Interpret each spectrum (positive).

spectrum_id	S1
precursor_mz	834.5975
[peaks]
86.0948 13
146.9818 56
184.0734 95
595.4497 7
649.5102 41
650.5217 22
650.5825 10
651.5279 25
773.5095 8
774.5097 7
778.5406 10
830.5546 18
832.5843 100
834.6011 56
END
Composition C48H85NO8P+; not identified further. Eluted at 14.3 min.

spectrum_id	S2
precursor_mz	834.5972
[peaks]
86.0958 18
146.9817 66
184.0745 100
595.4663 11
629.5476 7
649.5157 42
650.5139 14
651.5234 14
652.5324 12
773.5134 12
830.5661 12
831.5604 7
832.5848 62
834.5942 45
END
Composition C48H85NO8P+; not identified further. Eluted at 14.3 min.

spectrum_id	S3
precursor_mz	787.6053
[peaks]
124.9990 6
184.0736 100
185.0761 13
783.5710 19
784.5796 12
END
Composition C44H85NO8P+; not identified further. Likely class: Glycerophospholipids. What was isolated is the M+1 isotope of that ion. Eluted at 14.3 min.

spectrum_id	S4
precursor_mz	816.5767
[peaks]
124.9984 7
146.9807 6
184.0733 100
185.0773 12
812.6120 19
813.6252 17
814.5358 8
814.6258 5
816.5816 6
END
Tentatively the lipid PC 36:3;O2 (C44H82NO10P, [M+H]+). Eluted at 14.3 min.
Assigned peaks: 184.0733 C5H15NO4P+; 816.5816 C44H83NO10P+ precursor

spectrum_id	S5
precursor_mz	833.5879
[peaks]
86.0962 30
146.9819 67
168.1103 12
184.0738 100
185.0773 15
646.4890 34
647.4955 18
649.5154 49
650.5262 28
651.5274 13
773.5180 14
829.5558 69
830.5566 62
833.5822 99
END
Composition C48H83NO8P+; not identified further. What was isolated is the M+1 isotope of that ion. Eluted at 14.3 min.

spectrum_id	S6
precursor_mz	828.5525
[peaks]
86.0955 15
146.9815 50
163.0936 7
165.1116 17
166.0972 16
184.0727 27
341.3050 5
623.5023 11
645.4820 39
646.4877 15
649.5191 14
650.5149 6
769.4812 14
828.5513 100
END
Likely the lipid PC O-38:7;O (C46H80NO8P, [M+Na]+). Eluted at 14.3 min.
Assigned peaks: 86.0955 C5H12N+; 146.9815 C2H5NaO4P+; 165.1116 C7H17O4+; 341.3050 C21H41O3+; 645.4820 C34H71NaO7P+; 649.5191 C43H69O4+; 650.5149 C42H68NO4+; 828.5513 C46H80NNaO8P+ precursor

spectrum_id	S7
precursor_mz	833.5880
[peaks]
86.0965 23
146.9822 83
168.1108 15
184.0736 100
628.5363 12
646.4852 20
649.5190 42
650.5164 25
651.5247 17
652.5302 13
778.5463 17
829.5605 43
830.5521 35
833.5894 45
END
Ion formula probably C48H83NO8P+. What was isolated is the M+1 isotope of that ion. Eluted at 14.3 min.

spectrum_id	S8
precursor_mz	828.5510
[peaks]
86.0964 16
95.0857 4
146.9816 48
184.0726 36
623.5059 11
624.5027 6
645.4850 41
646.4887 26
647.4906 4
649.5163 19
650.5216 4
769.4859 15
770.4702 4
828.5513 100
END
Tentatively the lipid PC 38:6 (C46H80NO8P, [M+Na]+). Eluted at 14.3 min.
Assigned peaks: 86.0964 C5H12N+; 95.0857 C7H11+; 146.9816 C2H5NaO4P+; 623.5059 C44H65NO+•; 770.4702 C42H70NNaO8P+ loss of C4H10; 828.5513 C46H80NNaO8P+ precursor

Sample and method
Species: Homo sapiens
Instrument: maXis 4G
Preparation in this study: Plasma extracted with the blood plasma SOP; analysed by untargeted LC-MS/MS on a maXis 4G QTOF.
Clinical group: liver cirrhosis
Material: blood plasma
Dataset: Nobel twin study blood plasma
Repository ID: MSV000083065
